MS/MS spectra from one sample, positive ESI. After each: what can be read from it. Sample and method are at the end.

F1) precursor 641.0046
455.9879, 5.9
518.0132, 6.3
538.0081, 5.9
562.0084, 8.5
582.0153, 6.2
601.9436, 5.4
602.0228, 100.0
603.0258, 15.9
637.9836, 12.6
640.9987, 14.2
Reads as inorganic or metal-containing ion. A better scan would help confirm this. Confidence 0.74. Retention time: 68 s.

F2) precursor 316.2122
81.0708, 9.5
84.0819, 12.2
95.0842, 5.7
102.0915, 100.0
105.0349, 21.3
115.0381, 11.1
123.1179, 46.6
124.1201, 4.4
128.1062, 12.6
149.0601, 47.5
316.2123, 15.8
Likely formula C16H29NO5 ([M+H]+, ion C16H30NO5+). Likely class: Fatty Acyls. Confidence 0.89. Retention time: 132 s.
Possible structures for C16H29NO5 [M+H]+ (probability): COC(=O)CCC(=O)OCCN1C(C)(C)CC(O)CC1(C)C 21%; COC(=O)CCC(=O)OC1CC(C)(C)N(CCO)C(C)(C)C1 (in silico) 6%; none of these 73%

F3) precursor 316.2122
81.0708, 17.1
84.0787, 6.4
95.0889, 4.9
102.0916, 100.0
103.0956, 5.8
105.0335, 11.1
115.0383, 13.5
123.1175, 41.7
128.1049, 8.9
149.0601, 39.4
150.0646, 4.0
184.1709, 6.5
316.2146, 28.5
Likely formula C16H29NO5 ([M+H]+, ion C16H30NO5+). Likely class: Fatty Acyls. Confidence 0.89. Retention time: 133 s.
Possible structures for C16H29NO5 [M+H]+ (probability): COC(=O)CCC(=O)OCCN1C(C)(C)CC(O)CC1(C)C 21%; COC(=O)CCC(=O)OC1CC(C)(C)N(CCO)C(C)(C)C1 (in silico) 6%; none of these 73%

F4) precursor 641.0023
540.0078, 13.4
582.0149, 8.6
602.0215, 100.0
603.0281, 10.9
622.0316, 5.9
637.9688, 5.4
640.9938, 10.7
Reads as inorganic or metal-containing ion. A better scan would help confirm this. Confidence 0.66. Retention time: 134 s.

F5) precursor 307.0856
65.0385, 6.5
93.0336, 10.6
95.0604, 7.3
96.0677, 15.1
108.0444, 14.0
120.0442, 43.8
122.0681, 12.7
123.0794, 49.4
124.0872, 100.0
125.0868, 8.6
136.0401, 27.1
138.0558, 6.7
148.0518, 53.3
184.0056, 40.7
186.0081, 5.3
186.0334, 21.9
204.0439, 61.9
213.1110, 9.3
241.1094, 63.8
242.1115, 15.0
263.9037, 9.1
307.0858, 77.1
Likely Cc1cc(C)nc(NS(=O)(=O)c2ccc(NC=O)cc2)n1 (C13H14N4O3S, [M+H]+). Confidence 0.72. Retention time: 150 s.
Possible structures for C13H14N4O3S [M+H]+ (probability): Cc1cc(C)nc(NS(=O)(=O)c2ccc(NC=O)cc2)n1 72%; none of these 28%

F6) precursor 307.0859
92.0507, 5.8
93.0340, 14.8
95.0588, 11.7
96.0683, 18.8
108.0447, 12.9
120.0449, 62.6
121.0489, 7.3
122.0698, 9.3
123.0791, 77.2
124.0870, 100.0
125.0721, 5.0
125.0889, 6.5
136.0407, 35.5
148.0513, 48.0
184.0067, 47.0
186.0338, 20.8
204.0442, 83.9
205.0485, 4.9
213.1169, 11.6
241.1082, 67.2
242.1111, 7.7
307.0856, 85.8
Likely Cc1cc(C)nc(NS(=O)(=O)c2ccc(NC=O)cc2)n1 (C13H14N4O3S, [M+H]+). Likely class: Benzene and substituted derivatives. Confidence 0.73. Retention time: 152 s.
Possible structures for C13H14N4O3S [M+H]+ (probability): Cc1cc(C)nc(NS(=O)(=O)c2ccc(NC=O)cc2)n1 73%; none of these 27%

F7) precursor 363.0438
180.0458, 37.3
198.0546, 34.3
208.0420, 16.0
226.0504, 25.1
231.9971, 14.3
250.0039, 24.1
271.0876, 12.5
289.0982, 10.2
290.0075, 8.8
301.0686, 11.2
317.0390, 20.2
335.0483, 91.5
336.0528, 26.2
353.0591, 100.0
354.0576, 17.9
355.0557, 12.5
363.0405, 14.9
Neutral losses: CO to 335.0483, CH2O2 to 317.0390. Retention time: 153 s.

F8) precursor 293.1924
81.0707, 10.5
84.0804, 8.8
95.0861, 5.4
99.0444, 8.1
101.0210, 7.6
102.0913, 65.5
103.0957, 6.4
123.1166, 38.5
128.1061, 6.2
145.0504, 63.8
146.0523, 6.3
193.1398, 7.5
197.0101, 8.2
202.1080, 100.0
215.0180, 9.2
Low-mass fragments fit 123.1166 C9H15+, 95.0861 C7H11+, 84.0804 C5H10N+, 81.0707 C6H9+. Retention time: 159 s.

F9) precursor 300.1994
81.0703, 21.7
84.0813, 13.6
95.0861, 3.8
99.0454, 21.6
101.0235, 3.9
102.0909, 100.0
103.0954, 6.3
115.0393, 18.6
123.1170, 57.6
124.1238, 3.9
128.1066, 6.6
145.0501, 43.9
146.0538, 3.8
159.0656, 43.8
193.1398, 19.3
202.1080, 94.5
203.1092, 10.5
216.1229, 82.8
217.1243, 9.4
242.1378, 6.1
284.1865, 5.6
Reads as magnesium adduct ion (MgC12H31NO4Na+). Confidence 0.56. Retention time: 176 s.

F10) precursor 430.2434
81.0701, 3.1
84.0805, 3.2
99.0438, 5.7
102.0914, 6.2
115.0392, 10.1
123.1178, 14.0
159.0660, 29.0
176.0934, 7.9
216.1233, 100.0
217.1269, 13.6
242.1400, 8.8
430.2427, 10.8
Likely COC(=O)CCC(=O)OCCN1C(C)(C)CC(OC(=O)CCC(=O)OC)CC1(C)C (C21H35NO8, [M+H]+). Likely class: Carboxylic acids and derivatives. Confidence 0.78. Retention time: 201 s.
Possible structures for C21H35NO8 [M+H]+ (probability): COC(=O)CCC(=O)OCCN1C(C)(C)CC(OC(=O)CCC(=O)OC)CC1(C)C 78%; none of these 22%

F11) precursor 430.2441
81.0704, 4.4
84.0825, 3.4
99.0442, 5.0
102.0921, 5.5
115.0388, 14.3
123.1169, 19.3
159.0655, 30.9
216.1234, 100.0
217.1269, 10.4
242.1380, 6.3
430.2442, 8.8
Likely COC(=O)CCC(=O)OCCN1C(C)(C)CC(OC(=O)CCC(=O)OC)CC1(C)C (C21H35NO8, [M+H]+). Likely class: Carboxylic acids and derivatives. Confidence 0.78. Retention time: 202 s.
Possible structures for C21H35NO8 [M+H]+ (probability): COC(=O)CCC(=O)OCCN1C(C)(C)CC(OC(=O)CCC(=O)OC)CC1(C)C 78%; none of these 22%

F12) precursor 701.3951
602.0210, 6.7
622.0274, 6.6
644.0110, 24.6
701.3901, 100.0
Best ion formula, uncertain: C30H62NaO16+. Another ion of the same compound would help confirm this. Retention time: 212 s.

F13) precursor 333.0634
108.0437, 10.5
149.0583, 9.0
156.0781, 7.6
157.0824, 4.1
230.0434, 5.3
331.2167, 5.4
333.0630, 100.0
Tentatively Sulfadimethoxine, COc1cc(NS(=O)(=O)c2ccc(N)cc2)nc(OC)n1 (C12H14N4O4S, [M+Na]+). Likely class: Benzene and substituted derivatives. A better scan would help confirm this. Confidence 0.60. Retention time: 231 s.
Possible structures for C12H14N4O4S [M+Na]+ (probability): Sulfadimethoxine, COc1cc(NS(=O)(=O)c2ccc(N)cc2)nc(OC)n1 60%; Sulfadoxine, COc1ncnc(NS(=O)(=O)c2ccc(N)cc2)c1OC 11%; sulphamoprine, COc1cc(OC)nc(NS(=O)(=O)c2ccc(N)cc2)n1 3%; none of these 26%

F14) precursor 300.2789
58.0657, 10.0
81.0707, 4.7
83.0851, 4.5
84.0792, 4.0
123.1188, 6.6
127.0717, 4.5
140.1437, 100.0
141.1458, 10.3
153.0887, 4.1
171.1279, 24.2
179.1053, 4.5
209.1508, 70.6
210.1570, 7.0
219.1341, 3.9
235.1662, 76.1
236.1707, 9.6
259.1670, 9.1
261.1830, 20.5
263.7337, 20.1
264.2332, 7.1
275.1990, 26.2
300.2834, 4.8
Low-mass fragments fit 58.0657 C3H8N+. Retention time: 241 s.

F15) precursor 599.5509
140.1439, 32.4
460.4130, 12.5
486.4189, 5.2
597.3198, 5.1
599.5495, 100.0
[M+H]+ of C35H66N8; a weak lead is Cc1nc(NC2CCCCC2)nc(N(CCCCCCN(C)C2CC(C)(C)NC(C)(C)C2)C2CC(C)(C)NC(C)(C)C2)n1 or something close to it. Confidence 0.51. Retention time: 242 s.
Possible structures for C35H66N8 [M+H]+ (probability): Cc1nc(NC2CCCCC2)nc(N(CCCCCCN(C)C2CC(C)(C)NC(C)(C)C2)C2CC(C)(C)NC(C)(C)C2)n1 28%; CCCCN(c1nc(NC2CCCCC2)nc(N(CCCC)C2CC(C)(C)NC(C)(C)C2)n1)C1CC(C)(C)NC(C)(C)C1 21%; none of these 51%

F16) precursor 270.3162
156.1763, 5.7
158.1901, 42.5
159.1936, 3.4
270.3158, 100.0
Likely Dimethyldioctylammonium, CCCCCCCC[N+](C)(C)CCCCCCCC (C18H40N, [M]+). Likely class: Organonitrogen compounds. Confidence 0.83. Retention time: 367 s.
Possible structures for C18H40N [M]+ (probability): Dimethyldioctylammonium, CCCCCCCC[N+](C)(C)CCCCCCCC 83%; none of these 17%

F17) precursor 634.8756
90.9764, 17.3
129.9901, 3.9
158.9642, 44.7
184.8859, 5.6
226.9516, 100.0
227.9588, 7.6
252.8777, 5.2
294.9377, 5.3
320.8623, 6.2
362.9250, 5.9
Reads as inorganic or metal-containing ion. Confidence 0.80. Retention time: 562 s.

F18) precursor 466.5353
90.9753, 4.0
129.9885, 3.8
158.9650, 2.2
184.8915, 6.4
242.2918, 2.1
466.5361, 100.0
Reads as inorganic or metal-containing ion. Confidence 0.80. Retention time: 564 s.

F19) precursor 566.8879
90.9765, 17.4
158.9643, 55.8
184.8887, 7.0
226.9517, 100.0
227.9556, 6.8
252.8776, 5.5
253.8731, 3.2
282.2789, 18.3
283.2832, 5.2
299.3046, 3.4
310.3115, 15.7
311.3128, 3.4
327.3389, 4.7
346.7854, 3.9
Reads as inorganic or metal-containing ion. Confidence 0.80. Retention time: 577 s.

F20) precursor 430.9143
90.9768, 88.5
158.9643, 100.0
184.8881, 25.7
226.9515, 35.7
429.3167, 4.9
Reads as salt cluster ion (C6H6O12Na7+). Confidence 0.84. Retention time: 580 s.

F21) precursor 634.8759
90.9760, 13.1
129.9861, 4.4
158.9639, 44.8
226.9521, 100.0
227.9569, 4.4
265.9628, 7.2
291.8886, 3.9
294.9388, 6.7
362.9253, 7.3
Reads as inorganic or metal-containing ion. Confidence 0.80. Retention time: 592 s.

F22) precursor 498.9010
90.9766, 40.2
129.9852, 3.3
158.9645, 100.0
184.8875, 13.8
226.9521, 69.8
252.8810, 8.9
Reads as salt cluster ion (C7H3O10F6Na6+). Confidence 0.96. Retention time: 593 s.

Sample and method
Species: Mus musculus
Acquired on: impact
Preparation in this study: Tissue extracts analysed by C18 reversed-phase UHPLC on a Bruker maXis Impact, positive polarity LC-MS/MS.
Material: vagina
Treatment: GBS colonization
Method: C18 RP-UHPLC positive maXis Impact
